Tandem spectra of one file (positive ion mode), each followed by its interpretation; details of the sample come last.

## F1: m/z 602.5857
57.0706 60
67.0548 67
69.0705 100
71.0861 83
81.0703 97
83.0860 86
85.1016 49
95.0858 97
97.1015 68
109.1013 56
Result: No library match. Formula candidates: C40H76NO2+, score 0.82. If C40H76NO2+: main product ions: 109.1013 C8H13+, 97.1015 C7H13+, 95.0858 C7H11+, 85.1016 C6H13+, 83.0860 C6H11+, 81.0703 C6H9+, 71.0861 C5H11+, 69.0705 C5H9+, 67.0548 C5H7+, 57.0706 C4H9+. Elutes at 17.7 min.

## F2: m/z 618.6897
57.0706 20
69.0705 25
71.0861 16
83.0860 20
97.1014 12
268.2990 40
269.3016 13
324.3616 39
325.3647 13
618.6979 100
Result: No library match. Formula: undetermined. Low-mass fragments fit 97.1014 C7H13+, 83.0860 C6H11+, 71.0861 C5H11+, 69.0705 C5H9+. Elutes at 17.7 min.

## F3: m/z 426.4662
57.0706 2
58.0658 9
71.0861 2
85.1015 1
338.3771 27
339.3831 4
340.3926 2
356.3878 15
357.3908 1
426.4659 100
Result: Composition C28H60NO+; not identified further. Elutes at 17.8 min.

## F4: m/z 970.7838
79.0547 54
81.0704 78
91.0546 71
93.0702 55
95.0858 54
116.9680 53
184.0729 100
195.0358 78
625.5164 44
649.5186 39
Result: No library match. Formula: undetermined. Low-mass fragments fit 95.0858 C7H11+, 93.0702 C7H9+, 91.0546 C7H7+, 81.0704 C6H9+, 79.0547 C6H7+. Often a marker: 91.0546 (benzyl or tropylium); isomers are possible. Elutes at 17.8 min.

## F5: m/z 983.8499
86.0969 16 C5H12N+
124.9997 11 C2H6O4P+
184.0730 100 C5H15NO4P+
185.0762 2
983.8521 4 precursor
Result: [M+H]+ of C58H115N2O7P; a weak lead is CCCCCCCCCCCC=CC(OC(=O)CCCCCCCCCCCCCCCC)C(COP(=O)([O-])OCC[N+](C)(C)C)NC(=O)CCCCCCCCCCCCCCCCCCC or something close to it. Elutes at 17.8 min.

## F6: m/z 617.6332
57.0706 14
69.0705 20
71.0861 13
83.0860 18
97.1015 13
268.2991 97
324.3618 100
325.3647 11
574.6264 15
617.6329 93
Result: Tentative composition C41H81N2O+. Elutes at 17.8 min.

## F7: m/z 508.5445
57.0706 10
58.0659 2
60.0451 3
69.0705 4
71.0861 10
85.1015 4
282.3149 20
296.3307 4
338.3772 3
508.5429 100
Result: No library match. Formula: undetermined. Low-mass fragments fit 85.1015 C6H13+, 71.0861 C5H11+, 69.0705 C5H9+. Elutes at 17.8 min.

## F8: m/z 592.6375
57.0706 7 C4H9+
69.0705 3 C5H9+
71.0861 7 C5H11+
85.1017 4 C6H13+
88.0761 4 C4H10NO+
284.2944 10 C18H38NO+
324.3622 3 C22H46N+
325.3652 5
340.3568 6 C22H46NO+
592.6367 100 precursor
Result: [M+H]+ of C40H81NO; a weak lead is N-docosyloctadecanamide, CCCCCCCCCCCCCCCCCCCCCCNC(=O)CCCCCCCCCCCCCCCCC or something close to it. Elutes at 17.8 min.
Ranked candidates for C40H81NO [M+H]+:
- N-docosyloctadecanamide, CCCCCCCCCCCCCCCCCCCCCCNC(=O)CCCCCCCCCCCCCCCCC 0.13
- N-octadecyldocosanamide, CCCCCCCCCCCCCCCCCCCCCC(=O)NCCCCCCCCCCCCCCCCCC 0.12
- N-icosylicosanamide, CCCCCCCCCCCCCCCCCCCCNC(=O)CCCCCCCCCCCCCCCCCCC 0.03
- other 0.72

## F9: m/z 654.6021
75.0446 14 C3H7O2+
81.0704 17 C6H9+
83.0861 9 C6H11+
85.0652 100 C5H9O+
95.0858 17 C7H11+
97.1014 8 C7H13+
109.1013 12 C8H13+
281.2830 18
578.5857 13
654.6038 25 precursor
Result: Tentative composition C40H80NO5+. Elutes at 17.8 min.

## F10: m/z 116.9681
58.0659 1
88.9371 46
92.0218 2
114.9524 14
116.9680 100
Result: Reads as inorganic or metal-containing ion. Elutes at 17.9 min.

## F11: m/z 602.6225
57.0706 11 C4H9+
67.0548 5 C5H7+
69.0704 7 C5H9+
71.0861 13 C5H11+
81.0702 7 C6H9+
83.0860 4 C6H11+
85.1015 7 C6H13+
95.0859 5 C7H11+
340.3929 27
602.6223 100 precursor
Result: Tentative composition C41H80NO+. Elutes at 17.9 min.
Ranked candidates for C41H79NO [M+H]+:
- CCCCCC=CCC=CCCCCCCCC(=O)NCCCCCCCCCCCCCCCCCCCCCCC (in silico) 0.08
- CCCCCC=CCC=CCCCCCCCC(=O)N(C)CCCCCCCCCCCCCCCCCCCCCC (in silico) 0.05
- other 0.87

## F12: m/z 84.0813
53.0030 36
53.0393 2
54.0107 2
55.0550 100 C4H7+ (CH3N lost)
56.0583 4
67.9898 4
84.0812 32 precursor
Result: Tentative composition C5H10N+. Elutes at 17.9 min.

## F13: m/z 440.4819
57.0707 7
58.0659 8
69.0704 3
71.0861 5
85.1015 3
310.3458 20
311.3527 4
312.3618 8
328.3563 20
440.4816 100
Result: Composition C29H62NO+; not identified further. Elutes at 17.9 min.

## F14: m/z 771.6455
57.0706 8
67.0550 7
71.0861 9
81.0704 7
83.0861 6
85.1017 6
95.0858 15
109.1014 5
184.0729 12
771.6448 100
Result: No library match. Formula: undetermined. Low-mass fragments fit 109.1014 C8H13+, 95.0858 C7H11+, 85.1017 C6H13+, 83.0861 C6H11+, 81.0704 C6H9+, 71.0861 C5H11+. Elutes at 17.9 min.

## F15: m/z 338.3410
57.0706 18 C4H9+
69.0705 34 C5H9+
71.0861 15 C5H11+
81.0703 18 C6H9+
83.0860 34 C6H11+
95.0859 21 C7H11+
97.1014 31 C7H13+
109.1012 14 C8H13+
321.3142 26
338.3408 100 precursor
Result: Likely formula C22H43NO ([M+H]+, ion C22H44NO+). Elutes at 17.9 min.

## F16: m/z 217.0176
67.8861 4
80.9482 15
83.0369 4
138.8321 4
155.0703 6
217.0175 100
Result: Reads as inorganic or metal-containing ion. Elutes at 17.9 min.

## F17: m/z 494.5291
54.9481 5
57.0706 10 C4H9+
69.0706 4 C5H9+
71.0861 12 C5H11+
85.1017 7 C6H13+
95.0861 4 C7H11+
195.0354 4
310.3462 14
324.3615 5
494.5281 100 precursor
Result: Tentative composition C33H68NO+. Elutes at 17.9 min.

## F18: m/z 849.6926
67.0549 17 C5H7+
69.0705 8 C5H9+
81.0704 18 C6H9+
83.0860 11 C6H11+
95.0859 16 C7H11+
100.1124 29
109.1014 8 C8H13+
121.1010 7 C9H13+
547.4733 7 C35H63O4+
849.6920 100 precursor
Result: Composition C53H94NaO6+; not identified further. Elutes at 17.9 min.

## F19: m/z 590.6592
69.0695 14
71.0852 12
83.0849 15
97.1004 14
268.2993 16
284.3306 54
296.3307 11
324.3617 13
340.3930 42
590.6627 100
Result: Composition C41H84N+; not identified further. Elutes at 17.9 min.

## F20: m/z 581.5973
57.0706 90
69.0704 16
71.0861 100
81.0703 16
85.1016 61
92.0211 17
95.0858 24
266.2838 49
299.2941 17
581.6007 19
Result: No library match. Formula: undetermined. Low-mass fragments fit 95.0858 C7H11+, 85.1016 C6H13+, 81.0703 C6H9+, 71.0861 C5H11+, 69.0704 C5H9+. Elutes at 17.9 min.

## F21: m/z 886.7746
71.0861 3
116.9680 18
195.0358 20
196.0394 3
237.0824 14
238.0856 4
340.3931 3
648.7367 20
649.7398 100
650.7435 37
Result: Tentative composition C56H102NO6+. The selected precursor is its M+2 isotope peak. Elutes at 17.9 min.

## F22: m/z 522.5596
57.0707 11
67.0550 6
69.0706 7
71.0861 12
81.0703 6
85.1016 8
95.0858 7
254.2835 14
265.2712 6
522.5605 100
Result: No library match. Formula: undetermined. Low-mass fragments fit 95.0858 C7H11+, 85.1016 C6H13+, 81.0703 C6H9+, 71.0861 C5H11+. Elutes at 17.9 min.

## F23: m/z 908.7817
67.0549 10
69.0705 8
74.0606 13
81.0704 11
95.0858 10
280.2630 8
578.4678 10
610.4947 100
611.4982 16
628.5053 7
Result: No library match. Formula: undetermined. Low-mass fragments fit 95.0858 C7H11+, 81.0704 C6H9+, 74.0606 C3H8NO+, 69.0705 C5H9+, 67.0549 C5H7+. Elutes at 18.0 min.

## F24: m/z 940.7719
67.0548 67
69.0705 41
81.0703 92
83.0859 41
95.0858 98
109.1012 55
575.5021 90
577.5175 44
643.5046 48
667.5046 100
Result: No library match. Formula: undetermined. Low-mass fragments fit 109.1012 C8H13+, 95.0858 C7H11+, 83.0859 C6H11+, 81.0703 C6H9+, 69.0705 C5H9+, 67.0548 C5H7+. Elutes at 18.0 min.

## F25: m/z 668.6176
67.0548 6 C5H7+
75.0446 17 C3H7O2+
81.0704 14 C6H9+
85.0652 100 C5H9O+
95.0858 15 C7H11+
97.1015 6 C7H13+
109.1013 9 C8H13+
295.2987 23
592.6022 13 C39H78NO2+ (C2H4O3 lost)
668.6174 25 precursor
Result: Tentative composition C41H82NO5+. Elutes at 18.0 min.

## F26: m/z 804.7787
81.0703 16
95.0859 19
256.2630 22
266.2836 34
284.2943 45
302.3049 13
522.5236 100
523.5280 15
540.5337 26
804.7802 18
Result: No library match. Formula: undetermined. Low-mass fragments fit 95.0859 C7H11+, 81.0703 C6H9+. Elutes at 18.0 min.

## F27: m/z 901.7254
67.0549 15 C5H7+
81.0704 18 C6H9+
83.0860 6 C6H11+
93.0703 7 C7H9+
95.0858 14 C7H11+
100.1123 7
109.1013 6 C8H13+
599.5010 8 C37H68NaO4+
621.4834 10
901.7236 100 precursor
Result: Tentative composition C57H98NaO6+. Elutes at 18.0 min.

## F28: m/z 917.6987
67.0549 16 C5H7+
69.0706 13 C5H9+
81.0704 21 C6H9+
83.0859 10 C6H11+
92.0212 11
95.0860 19 C7H11+
604.5381 23
605.5403 24
849.6962 12 C55H93O6+ (C2H5K lost)
917.6978 100 precursor
Result: Composition C57H98KO6+; not identified further. Class: Glycerolipids. This ion alone may not settle the call. Elutes at 18.0 min.

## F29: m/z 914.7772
67.0548 20 C5H7+
69.0705 19 C5H9+
81.0704 25 C6H9+
83.0860 15 C6H11+
95.0858 26 C7H11+
109.1013 13 C8H13+
121.1012 13 C9H13+
603.5335 100
604.5376 16
616.4392 12
Result: Composition C57H104NO7+; not identified further. Class: Glycerolipids. Elutes at 18.0 min.

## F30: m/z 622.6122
57.0706 11 C4H9+
58.0659 37 C3H8N+
71.0862 10 C5H11+
85.0288 3 C4H5O2+
85.1016 5 C6H13+
103.0392 18 C4H7O3+
282.3150 24
324.3256 5 C21H42NO+
370.3309 10
622.6119 100 precursor
Result: Tentative composition C40H80NO3+. Elutes at 18.0 min.

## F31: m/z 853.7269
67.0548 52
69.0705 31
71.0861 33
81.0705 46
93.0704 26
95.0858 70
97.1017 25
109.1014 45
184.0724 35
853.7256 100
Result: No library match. Formula: undetermined. Low-mass fragments fit 109.1014 C8H13+, 97.1017 C7H13+, 95.0858 C7H11+, 93.0704 C7H9+, 81.0705 C6H9+, 71.0861 C5H11+, 69.0705 C5H9+, 67.0548 C5H7+. Elutes at 18.1 min.

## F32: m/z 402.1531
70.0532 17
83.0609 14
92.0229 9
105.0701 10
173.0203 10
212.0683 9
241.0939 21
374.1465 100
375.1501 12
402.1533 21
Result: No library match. Formula candidates: C15H22ClN9NaO+, score 0.36. Low-mass fragments fit 105.0701 C8H9+, 83.0609 C4H7N2+. Elutes at 18.1 min.

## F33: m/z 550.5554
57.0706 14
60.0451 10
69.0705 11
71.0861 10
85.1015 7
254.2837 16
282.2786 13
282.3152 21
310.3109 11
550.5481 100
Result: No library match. Formula: undetermined. Low-mass fragments fit 85.1015 C6H13+, 71.0861 C5H11+, 69.0705 C5H9+, 60.0451 C2H6NO+. Elutes at 18.1 min.

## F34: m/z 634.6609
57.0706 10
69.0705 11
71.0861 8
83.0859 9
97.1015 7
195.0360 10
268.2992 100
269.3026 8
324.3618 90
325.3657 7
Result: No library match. Formula: undetermined. Low-mass fragments fit 97.1015 C7H13+, 83.0859 C6H11+, 71.0861 C5H11+, 69.0705 C5H9+. Elutes at 18.1 min.

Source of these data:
Organism or sample type: Homo sapiens
MS platform: Q-Exactive MS
Study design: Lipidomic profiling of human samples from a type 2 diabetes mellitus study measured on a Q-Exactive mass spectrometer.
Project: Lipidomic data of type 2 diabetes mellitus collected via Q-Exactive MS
